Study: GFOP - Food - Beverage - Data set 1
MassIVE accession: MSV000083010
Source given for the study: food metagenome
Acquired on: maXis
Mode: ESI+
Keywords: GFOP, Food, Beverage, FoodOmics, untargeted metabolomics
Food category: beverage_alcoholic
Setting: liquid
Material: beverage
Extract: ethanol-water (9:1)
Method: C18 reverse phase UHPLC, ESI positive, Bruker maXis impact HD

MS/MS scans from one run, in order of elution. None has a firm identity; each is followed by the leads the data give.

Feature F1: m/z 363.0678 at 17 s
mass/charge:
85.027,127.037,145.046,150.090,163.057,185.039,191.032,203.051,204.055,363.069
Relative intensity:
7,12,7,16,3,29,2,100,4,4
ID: Best ion formula, uncertain: C15H16NaO9+. Another ion of the same compound would help confirm this.

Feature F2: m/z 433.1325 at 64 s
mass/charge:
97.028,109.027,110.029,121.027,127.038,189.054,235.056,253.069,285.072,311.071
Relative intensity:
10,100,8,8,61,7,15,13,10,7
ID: Best ion formula, uncertain: C18H25O12+.
Assigned peaks: 97.028 C5H5O2+; 109.027 C6H5O2+; 121.027 C7H5O2+; 127.038 C6H7O3+; 189.054 C11H9O3+; 235.056 C12H11O5+; 253.069 C12H13O6+; 285.072 C16H13O5+; 311.071 C14H15O8+

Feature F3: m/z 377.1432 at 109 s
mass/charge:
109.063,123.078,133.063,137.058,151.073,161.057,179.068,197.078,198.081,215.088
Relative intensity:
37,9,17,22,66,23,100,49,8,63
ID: [M+H]+ of C16H24O10; a weak lead is loganic acid, CC1C(O)CC2C(C(=O)O)=COC(OC3OC(CO)C(O)C(O)C3O)C21 or something close to it. Likely class: Prenol lipids.
Assigned peaks: 109.063 C7H9O+; 123.078 C8H11O+; 133.063 C9H9O+; 137.058 C8H9O2+; 151.073 C9H11O2+; 161.057 C10H9O2+; 179.068 C10H11O3+; 197.078 C10H13O4+; 215.088 C10H15O5+
Possible structures for C16H24O10 [M+H]+ (probability): loganic acid, CC1C(O)CC2C(C(=O)O)=COC(OC3OC(CO)C(O)C(O)C3O)C21 0.48; Adoxosidic acid, O=C(O)C1=COC(OC2OC(CO)C(O)C(O)C2O)C2C(CO)CCC12 0.03; something else 0.49

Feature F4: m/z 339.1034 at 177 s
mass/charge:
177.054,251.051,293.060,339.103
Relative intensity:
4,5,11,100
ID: Best ion formula, uncertain: C16H19O8+. A better scan would help confirm this.
Assigned peaks: 177.054 C10H9O3+; 251.051 C12H11O6+; 293.060 C14H13O7+; 339.103 precursor
Possible structures for C16H20O9 [M+H-H2O]+ (probability): HY-N2723, COc1cc(C=CC(=O)OCC2OC(O)C(O)C(O)C2O)ccc1O 0.12; Feruloyl Hexoside, COc1cc(C=CC(=O)OC2OC(CO)C(O)C(O)C2O)ccc1O 0.09; something else 0.79

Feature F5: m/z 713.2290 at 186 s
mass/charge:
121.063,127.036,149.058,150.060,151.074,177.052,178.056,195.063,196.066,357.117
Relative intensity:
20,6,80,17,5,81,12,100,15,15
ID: Best ion formula, uncertain: C32H41O18+.
Assigned peaks: 121.063 C8H9O+; 127.036 C6H7O3+; 149.058 C9H9O2+; 151.074 C9H11O2+; 177.052 C10H9O3+; 195.063 C10H11O4+; 357.117 C16H21O9+

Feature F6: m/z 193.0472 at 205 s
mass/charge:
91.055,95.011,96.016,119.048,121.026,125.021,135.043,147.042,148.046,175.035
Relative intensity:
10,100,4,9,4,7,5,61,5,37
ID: C10H9O4+; most likely C10H8O4 as [M+H]+. No structure assigned.
Assigned peaks: 91.055 C7H7+; 95.011 C5H3O2+; 119.048 C8H7O+; 125.021 C6H5O3+; 135.043 C8H7O2+; 147.042 C9H7O2+
Possible structures for C10H8O4 [M+H]+ (probability): furan-2-yl-[5-(hydroxymethyl)furan-2-yl]methanone, O=C(c1ccco1)c1ccc(CO)o1 0.20; Furoin, O=C(c1ccco1)C(O)c1ccco1 0.07; something else 0.73

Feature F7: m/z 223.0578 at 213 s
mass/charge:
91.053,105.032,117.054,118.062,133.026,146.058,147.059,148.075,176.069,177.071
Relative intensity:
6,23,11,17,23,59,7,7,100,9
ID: Ion formula C11H11O5+; adduct and structure open. A better scan would help confirm this.

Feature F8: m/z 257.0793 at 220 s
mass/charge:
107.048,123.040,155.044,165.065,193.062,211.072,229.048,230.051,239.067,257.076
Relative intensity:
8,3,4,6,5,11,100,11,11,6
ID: C15H13O4+; most likely C15H12O4 as [M+H]+. No structure assigned.
Assigned peaks: 107.048 C7H7O+; 193.062 C14H9O+; 211.072 C14H11O2+; 229.048 C13H9O4+; 239.067 C15H11O3+; 257.076 precursor

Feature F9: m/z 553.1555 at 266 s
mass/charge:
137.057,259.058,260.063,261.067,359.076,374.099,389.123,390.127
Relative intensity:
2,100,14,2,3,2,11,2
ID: Best ion formula, uncertain: C25H29O14+.
Assigned peaks: 259.058 C14H11O5+

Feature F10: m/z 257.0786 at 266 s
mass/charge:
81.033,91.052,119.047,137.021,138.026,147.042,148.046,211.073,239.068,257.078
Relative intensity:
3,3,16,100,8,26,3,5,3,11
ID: Likely isoliquiritigenin, O=C(C=Cc1ccc(O)cc1)c1ccc(O)cc1O or a close isomer (C15H12O4, [M+H]+). Likely class: Linear 1,3-diarylpropanoids.
Assigned peaks: 119.047 C8H7O+; 137.021 C7H5O3+; 147.042 C9H7O2+; 211.073 C14H11O2+; 257.078 precursor
Possible structures for C15H12O4 [M+H]+ (probability): isoliquiritigenin, O=C(C=Cc1ccc(O)cc1)c1ccc(O)cc1O 0.21; Liquiritigenin, O=C1CC(c2ccc(O)cc2)Oc2cc(O)ccc21 0.12; something else 0.67

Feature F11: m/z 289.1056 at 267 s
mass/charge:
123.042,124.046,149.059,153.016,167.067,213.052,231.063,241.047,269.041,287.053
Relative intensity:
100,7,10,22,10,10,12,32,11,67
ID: C16H17O5+; most likely C16H16O5 as [M+H]+. No structure assigned.
Assigned peaks: 123.042 C7H7O2+; 149.059 C9H9O2+; 153.016 C7H5O4+; 167.067 C9H11O3+; 213.052 C13H9O3+; 231.063 C13H11O4+; 241.047 C14H9O4+

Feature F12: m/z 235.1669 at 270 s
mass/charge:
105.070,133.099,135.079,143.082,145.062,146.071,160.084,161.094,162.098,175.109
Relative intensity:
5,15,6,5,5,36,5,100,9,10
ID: Best ion formula, uncertain: C15H23O2+.
Assigned peaks: 105.070 C8H9+; 133.099 C10H13+; 135.079 C9H11O+; 161.094 C11H13O+; 175.109 C12H15O+

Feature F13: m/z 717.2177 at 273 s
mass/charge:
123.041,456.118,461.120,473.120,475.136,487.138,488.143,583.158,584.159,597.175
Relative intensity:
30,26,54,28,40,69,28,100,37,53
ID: Ranked ion formulas (unconfirmed): C26H41N2O21+, score 0.08.

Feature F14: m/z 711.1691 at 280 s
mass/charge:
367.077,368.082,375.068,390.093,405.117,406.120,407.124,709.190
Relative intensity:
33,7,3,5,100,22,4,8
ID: Ranked ion formulas (unconfirmed): C38H31O14+, score 0.15.

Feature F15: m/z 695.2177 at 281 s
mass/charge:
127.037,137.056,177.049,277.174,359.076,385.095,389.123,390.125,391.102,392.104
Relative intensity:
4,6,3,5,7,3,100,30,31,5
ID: Best ion formula, uncertain: C32H39O17+.
Assigned peaks: 359.076 C11H19O13+; 389.123 C13H25O13+; 391.102 C12H23O14+
Possible structures for C32H38O17 [M+H]+ (probability): COc1ccc(-c2oc3cc(OC)c(OC)c(OC)c3c(=O)c2OC2OC(COC(=O)CC(C)(O)CC(=O)O)C(O)C(O)C2O)cc1OC 0.07; COc1ccc(-c2oc3c(OC)c(OC)c(OC)c(OC)c3c(=O)c2OC2OC(COC(=O)CC(C)(O)CC(=O)O)C(O)C(O)C2O)cc1 0.03; something else 0.90

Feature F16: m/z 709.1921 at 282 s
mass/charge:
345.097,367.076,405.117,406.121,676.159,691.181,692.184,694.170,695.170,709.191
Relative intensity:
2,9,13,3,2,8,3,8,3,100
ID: Best ion formula, uncertain: C30H38NaO18+. A better scan would help confirm this.
Assigned peaks: 345.097 C11H21O12+; 691.181 C30H36NaO17+; 695.170 C29H36NaO18+; 709.191 precursor

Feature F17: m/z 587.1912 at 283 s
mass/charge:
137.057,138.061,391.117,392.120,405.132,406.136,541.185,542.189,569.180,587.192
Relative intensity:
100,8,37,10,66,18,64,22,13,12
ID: Ranked ion formulas (unconfirmed): C21H35N2O17+, score 0.41. Precursor loses H2O to 569.180.

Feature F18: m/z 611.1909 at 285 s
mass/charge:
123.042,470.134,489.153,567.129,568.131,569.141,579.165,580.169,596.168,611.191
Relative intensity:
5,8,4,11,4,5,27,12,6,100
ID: [M+H]+ of C28H34O15; a weak lead is Neohesperidin, COc1ccc(C2CC(=O)c3c(O)cc(OC4OC(CO)C(O)C(O)C4OC4OC(C)C(O)C(O)C4O)cc3O2)cc1O or something close to it. A better scan would help confirm this.
Assigned peaks: 123.042 C7H7O2+; 489.153 C21H29O13+; 567.129 C25H27O15+; 569.141 C25H29O15+; 579.165 C27H31O14+; 611.191 precursor
Possible structures for C28H34O15 [M+H]+ (probability): Hesperidin, COc1ccc(C2CC(=O)c3c(O)cc(OC4OC(COC5OC(C)C(O)C(O)C5O)C(O)C(O)C4O)cc3O2)cc1O 0.28; Neohesperidin, COc1ccc(C2CC(=O)c3c(O)cc(OC4OC(CO)C(O)C(O)C4OC4OC(C)C(O)C(O)C4O)cc3O2)cc1O 0.08; something else 0.64

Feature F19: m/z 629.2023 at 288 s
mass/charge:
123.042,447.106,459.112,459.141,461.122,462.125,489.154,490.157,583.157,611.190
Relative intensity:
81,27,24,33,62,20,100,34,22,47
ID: Ranked ion formulas (unconfirmed): C28H37O16+, score 0.75; C26H38NaO16+, score 0.20. Top candidate: [M+H]+ of C28H36O16. If C28H37O16+: assigned ions: 611.190 C28H35O15+, 583.157 C26H31O15+, 489.154 C21H29O13+, 461.122 C19H25O13+, 459.141 C20H27O12+, 459.112 C19H23O13+, 447.106 C18H23O13+, 123.042 C7H7O2+. Precursor loses H2O to 611.190, C2H6O to 583.157.

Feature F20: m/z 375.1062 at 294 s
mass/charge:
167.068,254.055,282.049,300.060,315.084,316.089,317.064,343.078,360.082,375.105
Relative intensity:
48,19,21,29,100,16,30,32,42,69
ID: C19H19O8+; most likely C19H18O8 as [M+H]+. No structure assigned.
Assigned peaks: 167.068 C9H11O3+; 315.084 C17H15O6+; 317.064 C16H13O7+; 343.078 C18H15O7+; 375.105 precursor

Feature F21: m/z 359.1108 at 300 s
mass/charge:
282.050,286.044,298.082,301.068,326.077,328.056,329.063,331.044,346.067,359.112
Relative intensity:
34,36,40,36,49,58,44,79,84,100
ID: C19H19O7+; most likely C19H18O7 as [M+H]+. No structure assigned.
Assigned peaks: 301.068 C16H13O6+; 329.063 C17H13O7+; 359.112 precursor

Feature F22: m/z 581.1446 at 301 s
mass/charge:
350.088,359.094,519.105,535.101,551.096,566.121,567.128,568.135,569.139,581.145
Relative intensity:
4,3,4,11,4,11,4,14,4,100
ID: Precursor loses C2H6O to 535.101.

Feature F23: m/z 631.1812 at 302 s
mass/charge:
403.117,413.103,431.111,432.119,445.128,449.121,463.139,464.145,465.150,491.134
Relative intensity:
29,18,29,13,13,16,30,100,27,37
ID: No annotation.

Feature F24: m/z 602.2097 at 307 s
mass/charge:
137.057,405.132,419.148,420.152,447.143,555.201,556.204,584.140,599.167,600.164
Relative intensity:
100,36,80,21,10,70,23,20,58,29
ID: Ranked ion formulas (unconfirmed): C26H36NO15+, score 0.20.

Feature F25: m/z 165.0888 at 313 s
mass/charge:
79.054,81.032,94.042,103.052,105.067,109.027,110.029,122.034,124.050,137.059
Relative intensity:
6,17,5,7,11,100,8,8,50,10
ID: Ion formula C10H13O2+; adduct and structure open. Likely class: Phenols.
Assigned peaks: 79.054 C6H7+; 81.032 C5H5O+; 103.052 C8H7+; 105.067 C8H9+; 109.027 C6H5O2+; 137.059 C8H9O2+

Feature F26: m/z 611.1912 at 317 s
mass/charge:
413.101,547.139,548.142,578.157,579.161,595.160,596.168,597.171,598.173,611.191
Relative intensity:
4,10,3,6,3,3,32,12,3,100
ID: [M+H]+ of C28H34O15; a weak lead is Neohesperidin, COc1ccc(C2CC(=O)c3c(O)cc(OC4OC(CO)C(O)C(O)C4OC4OC(C)C(O)C(O)C4O)cc3O2)cc1O or something close to it. A better scan would help confirm this.
Assigned peaks: 413.101 C18H21O11+; 547.139 C26H27O13+; 595.160 C27H31O15+; 611.191 precursor
Possible structures for C28H34O15 [M+H]+ (probability): Hesperidin, COc1ccc(C2CC(=O)c3c(O)cc(OC4OC(COC5OC(C)C(O)C(O)C5O)C(O)C(O)C4O)cc3O2)cc1O 0.28; Neohesperidin, COc1ccc(C2CC(=O)c3c(O)cc(OC4OC(CO)C(O)C(O)C4OC4OC(C)C(O)C(O)C4O)cc3O2)cc1O 0.08; something else 0.64

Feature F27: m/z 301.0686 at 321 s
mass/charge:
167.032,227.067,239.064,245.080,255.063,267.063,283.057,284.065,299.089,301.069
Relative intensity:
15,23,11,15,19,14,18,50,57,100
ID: Ion formula C16H13O6+; adduct and structure open. Likely class: Isoflavonoids.
Assigned peaks: 167.032 C8H7O4+; 227.067 C14H11O3+; 245.080 C14H13O4+; 255.063 C15H11O4+; 283.057 C16H11O5+; 301.069 precursor

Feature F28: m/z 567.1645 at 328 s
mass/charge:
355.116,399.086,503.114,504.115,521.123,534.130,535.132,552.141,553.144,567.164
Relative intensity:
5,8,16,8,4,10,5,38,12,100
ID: Ranked ion formulas (unconfirmed): C24H32NaO14+, score 0.15. Precursor loses CH4O to 535.132.

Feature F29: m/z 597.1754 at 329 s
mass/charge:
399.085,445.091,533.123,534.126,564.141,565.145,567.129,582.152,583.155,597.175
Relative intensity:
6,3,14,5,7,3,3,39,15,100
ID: Ranked ion formulas (unconfirmed): C27H33O15+, score 0.16.

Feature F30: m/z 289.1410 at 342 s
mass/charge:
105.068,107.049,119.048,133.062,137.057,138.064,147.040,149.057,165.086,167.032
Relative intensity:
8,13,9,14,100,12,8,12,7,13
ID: Best ion formula, uncertain: C17H21O4+.
Assigned peaks: 105.068 C8H9+; 107.049 C7H7O+; 119.048 C8H7O+; 137.057 C8H9O2+; 149.057 C9H9O2+; 167.032 C8H7O4+

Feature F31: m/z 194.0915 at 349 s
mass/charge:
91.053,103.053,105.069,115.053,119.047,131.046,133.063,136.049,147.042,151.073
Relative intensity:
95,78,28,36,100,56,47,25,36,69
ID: Best ion formula, uncertain: C9H12N3O2+. The call may need more than this one scan.
Assigned peaks: 91.053 C7H7+; 103.053 C8H7+; 105.069 C8H9+; 119.047 C8H7O+; 136.049 C6H6N3O+
Possible structures for C9H11N3O2 [M+H]+ (probability): CC(=O)Nc1cccc(NC(C)=O)n1 0.12; something else 0.88

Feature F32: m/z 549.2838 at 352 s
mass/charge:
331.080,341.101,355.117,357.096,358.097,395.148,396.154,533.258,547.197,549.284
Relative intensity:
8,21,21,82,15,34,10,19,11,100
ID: Ranked ion formulas (unconfirmed): C34H37N4O3+, score 0.26.

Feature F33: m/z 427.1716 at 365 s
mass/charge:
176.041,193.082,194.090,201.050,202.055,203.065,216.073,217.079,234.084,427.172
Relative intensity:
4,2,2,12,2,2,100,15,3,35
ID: C22H28NaO7+; most likely C22H28O7 as [M+Na]+. No structure assigned.
Assigned peaks: 201.050 C10H10NaO3+; 427.172 precursor
Possible structures for C22H28O7 [M+Na]+ (probability): C=CCc1cc(OC)c(OC(C)C(O)c2cc(OC)c(O)c(OC)c2)c(OC)c1 0.17; C=CCc1cc(OC)c(OC(C)C(O)c2cc(O)c(OC)c(OC)c2)c(OC)c1 0.12; something else 0.71

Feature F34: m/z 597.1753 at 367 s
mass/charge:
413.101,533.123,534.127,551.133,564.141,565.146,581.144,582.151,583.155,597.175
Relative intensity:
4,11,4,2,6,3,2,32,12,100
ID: Ranked ion formulas (unconfirmed): C27H33O15+, score 0.13.
